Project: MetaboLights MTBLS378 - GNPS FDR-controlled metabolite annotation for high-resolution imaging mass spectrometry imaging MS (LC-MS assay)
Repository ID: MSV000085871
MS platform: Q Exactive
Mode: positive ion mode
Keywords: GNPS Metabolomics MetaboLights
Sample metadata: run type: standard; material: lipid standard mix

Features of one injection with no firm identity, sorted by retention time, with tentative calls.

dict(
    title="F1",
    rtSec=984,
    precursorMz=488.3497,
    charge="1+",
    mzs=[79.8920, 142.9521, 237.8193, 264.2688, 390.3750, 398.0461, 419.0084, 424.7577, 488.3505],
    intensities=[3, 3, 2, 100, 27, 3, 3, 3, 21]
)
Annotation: Tentatively the lipid CerP 26:1;O2 (C26H52NO6P, [M+H-H2O]+). Confidence 0.51.
Annotated peaks: 264.2688 = C18H34N+; 390.3750 = C26H48NO+; 488.3505 = C26H51NO5P+ (precursor)

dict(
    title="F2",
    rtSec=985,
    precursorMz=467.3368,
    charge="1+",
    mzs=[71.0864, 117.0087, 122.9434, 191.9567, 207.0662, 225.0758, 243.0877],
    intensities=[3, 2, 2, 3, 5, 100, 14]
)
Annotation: Ion formula probably C27H47O6+. Confidence 0.88.
Possible structures for C27H46O6 [M+H]+ (probability): bis(2-ethylhexyl) 3-(1,4-dioxin-2-ylmethyl)hexanedioate, CCCCC(CC)COC(=O)CCC(CC(=O)OCC(CC)CCCC)CC1=COC=CO1 (17%); something else (83%)
Annotated peaks: 207.0662 = C11H11O4+; 225.0758 = C11H13O5+; 243.0877 = C11H15O6+

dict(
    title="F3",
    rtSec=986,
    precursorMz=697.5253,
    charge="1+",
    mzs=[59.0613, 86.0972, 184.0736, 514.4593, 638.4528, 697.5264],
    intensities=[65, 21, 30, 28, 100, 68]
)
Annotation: Likely the lipid SM 32:1;O2 (C37H75N2O6P, [M+Na]+). This scan alone may not settle the call. Confidence 0.83.
Annotated peaks: 59.0613 = C2H7N2+; 86.0972 = C5H12N+; 514.4593 = C32H61NNaO2+; 638.4528 = C34H66NNaO6P+; 697.5264 = C37H75N2NaO6P+ (precursor)

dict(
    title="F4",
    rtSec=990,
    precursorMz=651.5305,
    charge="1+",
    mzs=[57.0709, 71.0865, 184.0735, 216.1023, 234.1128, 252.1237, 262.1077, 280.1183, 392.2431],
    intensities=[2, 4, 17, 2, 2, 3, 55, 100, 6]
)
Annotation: Formula candidates: C38H71N2O6+ (score 0.54, explains 81%). If C38H71N2O6+: main product ions: 280.1183 C14H18NO5+, 262.1077 C14H16NO4+, 71.0865 C5H11+. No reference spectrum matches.

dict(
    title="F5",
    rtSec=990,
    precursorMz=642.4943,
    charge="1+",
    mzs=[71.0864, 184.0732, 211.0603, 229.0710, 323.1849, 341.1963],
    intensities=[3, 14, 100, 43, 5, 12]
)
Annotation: Ion C36H68NO8+, likely [M+NH4]+ of C36H64O8; structure open. Confidence 0.85.
Annotated peaks: 211.0603 = C10H11O5+; 229.0710 = C10H13O6+; 323.1849 = C18H27O5+; 341.1963 = C18H29O6+

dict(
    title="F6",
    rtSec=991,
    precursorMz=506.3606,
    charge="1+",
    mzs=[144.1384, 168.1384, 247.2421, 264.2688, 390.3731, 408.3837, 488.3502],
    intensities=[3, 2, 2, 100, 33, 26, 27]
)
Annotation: Likely the lipid CerP 26:1;O2 (C26H52NO6P, [M+H]+). Confidence 0.79.
Annotated peaks: 264.2688 = C18H34N+; 408.3837 = C26H50NO2+; 488.3502 = C26H51NO5P+

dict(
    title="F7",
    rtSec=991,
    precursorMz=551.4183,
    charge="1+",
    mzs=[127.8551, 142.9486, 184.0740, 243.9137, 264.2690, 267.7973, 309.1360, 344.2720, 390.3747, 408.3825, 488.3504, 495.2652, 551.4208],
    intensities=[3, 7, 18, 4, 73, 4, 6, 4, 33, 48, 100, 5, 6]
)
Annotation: Ion formula probably C28H60N2O6P+. Confidence 0.67.
Possible structures for C28H56NO6P [M+NH4]+ (probability): CCCCCCCCCCCCCC=CC(O)C(COP(=O)(O)OCC)NC(=O)CCCCCCC (in silico) (9%); something else (91%)
Annotated peaks: 264.2690 = C18H34N+; 390.3747 = C26H48NO+; 488.3504 = C26H51NO5P+; 551.4208 = C28H60N2O6P+ (precursor)

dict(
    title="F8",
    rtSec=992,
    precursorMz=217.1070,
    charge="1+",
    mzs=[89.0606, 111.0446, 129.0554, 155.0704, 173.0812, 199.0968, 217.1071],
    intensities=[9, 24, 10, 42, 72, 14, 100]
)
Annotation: [M+H]+ of C10H16O5; best candidate, uncertain: Lactone G (AA-DEG), O=C1CCCCC(=O)OCCOCCO1. This scan alone may not settle the call. Confidence 0.58.
Possible structures for C10H16O5 [M+H]+ (probability): Lactone G (AA-DEG), O=C1CCCCC(=O)OCCOCCO1 (58%); something else (42%)
Annotated peaks: 89.0606 = C4H9O2+; 111.0446 = C6H7O2+; 129.0554 = C6H9O3+; 155.0704 = C8H11O3+; 173.0812 = C8H13O4+; 199.0968 = C10H15O4+; 217.1071 = C10H17O5+ (precursor)

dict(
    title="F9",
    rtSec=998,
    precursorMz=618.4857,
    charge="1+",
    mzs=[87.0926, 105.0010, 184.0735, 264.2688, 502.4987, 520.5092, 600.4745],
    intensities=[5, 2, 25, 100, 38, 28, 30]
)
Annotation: Likely the lipid CerP 34:1;O2 (C34H68NO6P, [M+H]+). Confidence 0.79.
Annotated peaks: 264.2688 = C18H34N+; 520.5092 = C34H66NO2+; 600.4745 = C34H67NO5P+

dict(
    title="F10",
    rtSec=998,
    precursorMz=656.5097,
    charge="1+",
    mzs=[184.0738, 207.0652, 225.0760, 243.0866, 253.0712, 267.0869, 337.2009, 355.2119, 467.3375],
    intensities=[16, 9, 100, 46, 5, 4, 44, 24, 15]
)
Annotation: Ion C37H70NO8+, likely [M+NH4]+ of C37H66O8; structure open. Confidence 0.78.
Annotated peaks: 207.0652 = C11H11O4+; 225.0760 = C11H13O5+; 243.0866 = C11H15O6+; 253.0712 = C12H13O6+; 337.2009 = C19H29O5+; 355.2119 = C19H31O6+; 467.3375 = C27H47O6+

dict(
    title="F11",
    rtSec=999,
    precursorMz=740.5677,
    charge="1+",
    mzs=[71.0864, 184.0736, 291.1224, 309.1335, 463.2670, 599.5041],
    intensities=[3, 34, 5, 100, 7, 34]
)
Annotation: Ion formula probably C39H80N3NaO6P+. This ion alone may not settle the call.

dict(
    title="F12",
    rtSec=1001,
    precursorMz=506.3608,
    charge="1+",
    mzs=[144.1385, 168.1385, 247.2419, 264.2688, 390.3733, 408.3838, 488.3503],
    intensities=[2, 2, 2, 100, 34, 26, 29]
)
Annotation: Likely the lipid CerP 26:1;O2 (C26H52NO6P, [M+H]+). Confidence 0.80.
Annotated peaks: 264.2688 = C18H34N+; 408.3838 = C26H50NO2+; 488.3503 = C26H51NO5P+

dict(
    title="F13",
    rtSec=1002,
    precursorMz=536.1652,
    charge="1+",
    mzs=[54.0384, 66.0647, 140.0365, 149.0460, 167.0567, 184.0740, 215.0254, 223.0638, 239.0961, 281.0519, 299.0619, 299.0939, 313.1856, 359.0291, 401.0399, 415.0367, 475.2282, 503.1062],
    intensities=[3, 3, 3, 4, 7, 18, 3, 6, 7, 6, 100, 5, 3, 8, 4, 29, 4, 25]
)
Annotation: Likely siloxane background ion. Confidence 0.95.

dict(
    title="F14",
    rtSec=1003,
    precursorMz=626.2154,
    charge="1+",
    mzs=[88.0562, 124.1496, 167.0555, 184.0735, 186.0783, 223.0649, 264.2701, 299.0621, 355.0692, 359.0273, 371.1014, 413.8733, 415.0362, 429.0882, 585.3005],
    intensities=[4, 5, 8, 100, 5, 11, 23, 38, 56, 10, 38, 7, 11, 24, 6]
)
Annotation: Likely siloxane background ion. Confidence 0.95.

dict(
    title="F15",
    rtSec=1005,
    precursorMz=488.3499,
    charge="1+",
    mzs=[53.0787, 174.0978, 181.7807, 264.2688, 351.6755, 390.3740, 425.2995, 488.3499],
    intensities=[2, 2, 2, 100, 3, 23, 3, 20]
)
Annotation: Tentatively the lipid CerP 26:1;O2 (C26H52NO6P, [M+H-H2O]+). Confidence 0.51.
Annotated peaks: 264.2688 = C18H34N+; 390.3740 = C26H48NO+; 488.3499 = C26H51NO5P+ (precursor)

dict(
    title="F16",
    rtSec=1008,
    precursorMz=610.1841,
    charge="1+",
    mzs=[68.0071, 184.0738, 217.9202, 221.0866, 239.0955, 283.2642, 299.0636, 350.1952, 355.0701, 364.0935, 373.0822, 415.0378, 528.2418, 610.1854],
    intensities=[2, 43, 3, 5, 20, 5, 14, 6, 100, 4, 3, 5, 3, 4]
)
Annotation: Likely siloxane background ion. Confidence 0.95.
